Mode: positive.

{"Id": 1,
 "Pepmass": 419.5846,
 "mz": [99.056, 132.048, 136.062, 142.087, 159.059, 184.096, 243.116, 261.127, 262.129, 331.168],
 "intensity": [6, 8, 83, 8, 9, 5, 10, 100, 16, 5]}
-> Reads as multiply charged ion. Another ion of the same compound would help confirm this. Confidence 0.90. RT = 341 s CE 15.

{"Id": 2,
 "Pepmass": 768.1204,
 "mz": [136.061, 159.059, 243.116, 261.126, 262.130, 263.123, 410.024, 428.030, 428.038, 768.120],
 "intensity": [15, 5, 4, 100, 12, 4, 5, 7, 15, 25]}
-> Likely formula C21H36N7O16P3S ([M+H]+, ion C21H37N7O16P3S+). Confidence 0.97. RT = 341 s CE 15.
Peak formulas, by exact mass: 159.059 C6H11N2OS+; 768.120 C21H37N7O16P3S+ precursor
Candidates for C21H36N7O16P3S [M+H]+, with the chance of each: Coenzyme a, CC(C)(COP(=O)(O)OP(=O)(O)OCC1OC(n2cnc3c(N)ncnc32)C(O)C1OP(=O)(O)O)C(O)C(=O)NCCC(=O)NCCS: 0.30; other: 0.70

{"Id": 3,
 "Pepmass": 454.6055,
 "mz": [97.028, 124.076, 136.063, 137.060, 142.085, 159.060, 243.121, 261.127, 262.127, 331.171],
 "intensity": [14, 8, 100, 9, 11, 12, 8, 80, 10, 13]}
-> Reads as multiply charged ion. Another ion of the same compound would help confirm this. Confidence 0.90. RT = 396 s CE 15.

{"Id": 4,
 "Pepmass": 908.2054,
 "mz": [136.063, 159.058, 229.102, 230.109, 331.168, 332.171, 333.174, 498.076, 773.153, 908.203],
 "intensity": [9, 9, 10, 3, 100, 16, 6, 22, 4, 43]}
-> [M+H]+ of C29H48N7O18P3S; a weak lead is CC(C(=O)SCCNC(=O)CCNC(=O)C(O)C(C)(C)COP(=O)(O)OP(=O)(O)OCC1OC(n2cnc3c(N)ncnc32)C(O)C1OP(=O)(O)O)C(=O)C(C)(C)C or something close to it. Confidence 0.52. RT = 397 s CE 15.

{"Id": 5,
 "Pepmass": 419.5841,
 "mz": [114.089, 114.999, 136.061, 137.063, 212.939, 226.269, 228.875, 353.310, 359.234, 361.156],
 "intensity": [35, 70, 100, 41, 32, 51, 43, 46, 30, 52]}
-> Reads as multiply charged ion. Another ion of the same compound would help confirm this. Confidence 0.90. RT = 399 s CE 15.

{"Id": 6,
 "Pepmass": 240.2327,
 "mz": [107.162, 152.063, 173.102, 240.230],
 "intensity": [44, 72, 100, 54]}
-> Tentative composition C15H30NO+. May be an in-source fragment. Much of the strong signal is not assigned to this ion. RT = 633 s CE 15.

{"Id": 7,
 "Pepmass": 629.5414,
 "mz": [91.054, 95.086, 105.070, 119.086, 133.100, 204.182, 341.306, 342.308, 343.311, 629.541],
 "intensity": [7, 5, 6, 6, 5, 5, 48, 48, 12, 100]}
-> Tentative composition C41H71O4+. The selected precursor is its M+2 isotope peak. Confidence 0.53. RT = 773 s CE 15.

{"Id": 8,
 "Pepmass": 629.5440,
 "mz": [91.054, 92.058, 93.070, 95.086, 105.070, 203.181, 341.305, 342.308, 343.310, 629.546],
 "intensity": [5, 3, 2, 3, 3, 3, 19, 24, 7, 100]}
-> Ranked ion formulas (unconfirmed): C36H73N2O6+, score 0.26. RT = 852 s CE 15.

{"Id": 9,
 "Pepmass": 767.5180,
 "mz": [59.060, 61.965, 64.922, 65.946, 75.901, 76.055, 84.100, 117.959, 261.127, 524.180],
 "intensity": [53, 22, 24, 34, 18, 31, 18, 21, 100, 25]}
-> Not annotated. The spectrum may be mixed. RT = 886 s CE 15.

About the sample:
MS platform: Waters SYNAPT G2-S
